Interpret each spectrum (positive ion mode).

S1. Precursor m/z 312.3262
strong (>30%): 312.326 [C20H42NO+ (precursor)] 256.263 [C16H34NO+ (loss of C4H8)]
medium (5-30%): 257.266
weak (<5%): 258.270 158.152 102.090
Which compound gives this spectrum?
Tentatively N-ethyloctadecanamide, CCCCCCCCCCCCCCCCCC(=O)NCC or a related isomer (C20H41NO, [M+H]+). RT 7.9 min.

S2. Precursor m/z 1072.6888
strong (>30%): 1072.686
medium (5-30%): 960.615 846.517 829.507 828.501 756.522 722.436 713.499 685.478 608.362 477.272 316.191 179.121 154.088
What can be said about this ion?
Tentative composition C54H95N7NaO13+. Class: Peptidomimetics. RT 8.0 min.

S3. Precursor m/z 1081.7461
strong (>30%): 685.451 483.341 465.333 441.268 370.258 360.211 352.250 [C21H30N5+] 342.201 328.186 245.191 [C17H25O+] 229.117 227.176 [C12H23N2O2+] 201.121 199.180 [C11H23N2O+]
What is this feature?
Tentative composition C55H101N8O13+. RT 8.0 min.

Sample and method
Sample origin: Actinomycetes
Data set: T ISH SEVEN STRAIN MODELLING
MassIVE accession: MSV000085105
